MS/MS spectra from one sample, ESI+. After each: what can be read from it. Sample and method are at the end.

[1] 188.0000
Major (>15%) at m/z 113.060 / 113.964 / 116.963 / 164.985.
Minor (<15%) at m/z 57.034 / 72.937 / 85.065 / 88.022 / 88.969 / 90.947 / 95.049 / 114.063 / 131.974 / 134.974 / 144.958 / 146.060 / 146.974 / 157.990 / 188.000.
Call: Likely iron adduct ion: FeC5H10NO3+. Elutes at 3.0 min.

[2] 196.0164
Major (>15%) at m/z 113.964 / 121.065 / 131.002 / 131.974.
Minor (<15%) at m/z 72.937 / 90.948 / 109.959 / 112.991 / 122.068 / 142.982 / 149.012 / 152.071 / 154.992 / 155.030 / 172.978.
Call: Likely iron adduct ion: FeC6H10N3O+. Elutes at 3.0 min.

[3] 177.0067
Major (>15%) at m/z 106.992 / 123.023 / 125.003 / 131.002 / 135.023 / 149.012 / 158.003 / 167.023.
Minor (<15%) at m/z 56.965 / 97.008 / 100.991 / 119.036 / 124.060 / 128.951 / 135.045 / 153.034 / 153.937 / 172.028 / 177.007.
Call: Likely calcium adduct ion: CaC5H8NO2Na+. Elutes at 3.0 min.

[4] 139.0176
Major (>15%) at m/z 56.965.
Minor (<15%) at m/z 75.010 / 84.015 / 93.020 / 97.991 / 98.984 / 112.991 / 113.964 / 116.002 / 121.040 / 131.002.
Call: Likely calcium adduct ion: CaC4H7N2O+. Elutes at 3.0 min.

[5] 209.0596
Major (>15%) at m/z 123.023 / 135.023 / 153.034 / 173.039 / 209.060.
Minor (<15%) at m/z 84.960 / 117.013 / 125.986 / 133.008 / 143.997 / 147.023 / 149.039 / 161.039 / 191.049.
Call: Precursor loses H2O to 191.049, 2 H2O to 173.039. Candidate ion formulas, none certain: C14H9O2+ 0.78. Elutes at 3.0 min.

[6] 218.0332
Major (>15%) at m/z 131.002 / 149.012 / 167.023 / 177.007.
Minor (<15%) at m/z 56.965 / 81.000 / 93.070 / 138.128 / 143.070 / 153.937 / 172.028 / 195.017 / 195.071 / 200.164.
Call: Likely metal adduct ion. Elutes at 3.0 min.

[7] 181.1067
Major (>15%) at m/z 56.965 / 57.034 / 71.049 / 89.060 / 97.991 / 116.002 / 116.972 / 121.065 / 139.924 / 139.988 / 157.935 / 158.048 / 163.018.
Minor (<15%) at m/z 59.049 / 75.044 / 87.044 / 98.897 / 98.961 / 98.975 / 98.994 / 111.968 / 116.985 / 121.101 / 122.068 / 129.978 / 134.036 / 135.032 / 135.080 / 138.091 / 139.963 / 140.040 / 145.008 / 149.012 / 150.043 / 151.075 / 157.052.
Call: Likely formula C7H16O5 ([M+H]+, ion C7H17O5+). Some main peaks are unassigned, so the spectrum may be mixed. Elutes at 3.0 min.

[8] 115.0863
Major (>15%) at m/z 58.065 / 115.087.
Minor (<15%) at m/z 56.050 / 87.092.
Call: Tentatively 1,3-Dimethyl-2-imidazolidinone, CN1CCN(C)C1=O (C5H10N2O, [M+H]+). Elutes at 3.0 min.
Candidates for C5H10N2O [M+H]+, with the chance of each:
- 0.68 1,3-Dimethyl-2-imidazolidinone, CN1CCN(C)C1=O
- 0.07 1-methylpiperazin-2-one, CN1CCNCC1=O
- 0.25 something else
Peaks:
- m/z 56.050 C3H6N+
- m/z 58.065 C3H8N+
- m/z 87.092 C4H11N2+
- m/z 115.087 C5H11N2O+ precursor

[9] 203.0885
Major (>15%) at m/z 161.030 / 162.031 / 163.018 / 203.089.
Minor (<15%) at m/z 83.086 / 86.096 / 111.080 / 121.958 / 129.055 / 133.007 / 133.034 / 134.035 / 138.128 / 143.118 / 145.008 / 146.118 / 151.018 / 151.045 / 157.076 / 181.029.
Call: Unknown. Elutes at 3.0 min.

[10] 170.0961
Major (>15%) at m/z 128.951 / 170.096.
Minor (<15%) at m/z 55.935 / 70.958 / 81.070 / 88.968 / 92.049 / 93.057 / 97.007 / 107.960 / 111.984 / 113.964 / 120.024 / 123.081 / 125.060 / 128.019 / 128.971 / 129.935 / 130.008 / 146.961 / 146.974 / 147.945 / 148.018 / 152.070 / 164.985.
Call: Tentative composition C12H12N+. Elutes at 3.0 min.

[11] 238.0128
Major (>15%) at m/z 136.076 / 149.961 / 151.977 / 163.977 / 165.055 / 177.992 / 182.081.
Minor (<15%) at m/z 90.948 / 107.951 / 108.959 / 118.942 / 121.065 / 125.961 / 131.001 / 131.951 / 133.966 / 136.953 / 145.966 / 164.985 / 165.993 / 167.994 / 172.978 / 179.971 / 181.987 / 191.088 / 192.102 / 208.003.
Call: Likely inorganic or metal-containing ion. This scan alone may not settle the call. Elutes at 3.1 min.

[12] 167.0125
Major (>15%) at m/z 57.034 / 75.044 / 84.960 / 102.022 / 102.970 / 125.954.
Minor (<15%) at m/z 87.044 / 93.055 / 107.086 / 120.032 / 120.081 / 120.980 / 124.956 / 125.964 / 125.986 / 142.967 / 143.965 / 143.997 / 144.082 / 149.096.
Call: Likely inorganic or metal-containing ion. This scan alone may not settle the call. Elutes at 3.1 min.

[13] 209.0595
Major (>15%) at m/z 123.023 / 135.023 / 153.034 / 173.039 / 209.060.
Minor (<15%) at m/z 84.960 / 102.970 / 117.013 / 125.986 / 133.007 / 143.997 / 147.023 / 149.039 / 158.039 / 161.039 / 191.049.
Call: Likely calcium adduct ion: CaC8H13N2O2+. This scan alone may not settle the call. Elutes at 3.1 min.

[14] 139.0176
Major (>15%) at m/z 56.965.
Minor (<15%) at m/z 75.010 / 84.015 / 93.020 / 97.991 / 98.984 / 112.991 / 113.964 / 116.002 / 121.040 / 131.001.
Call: Likely calcium adduct ion: CaC4H7N2O+. Elutes at 3.1 min.

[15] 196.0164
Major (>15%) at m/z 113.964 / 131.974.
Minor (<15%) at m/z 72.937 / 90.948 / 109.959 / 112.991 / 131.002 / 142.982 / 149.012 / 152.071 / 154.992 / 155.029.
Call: Likely inorganic or metal-containing ion. Elutes at 3.1 min.

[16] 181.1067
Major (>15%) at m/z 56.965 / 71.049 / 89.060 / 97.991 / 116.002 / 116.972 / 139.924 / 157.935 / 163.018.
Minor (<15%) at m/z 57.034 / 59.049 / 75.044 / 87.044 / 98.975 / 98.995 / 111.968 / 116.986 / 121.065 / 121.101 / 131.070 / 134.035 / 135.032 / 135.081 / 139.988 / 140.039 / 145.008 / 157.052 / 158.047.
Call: Likely formula C7H16O5 ([M+H]+, ion C7H17O5+). Some main peaks are unassigned, so the spectrum may be mixed. Elutes at 3.1 min.

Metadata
Source: Felis margarita
MS platform: Q Exactive
Run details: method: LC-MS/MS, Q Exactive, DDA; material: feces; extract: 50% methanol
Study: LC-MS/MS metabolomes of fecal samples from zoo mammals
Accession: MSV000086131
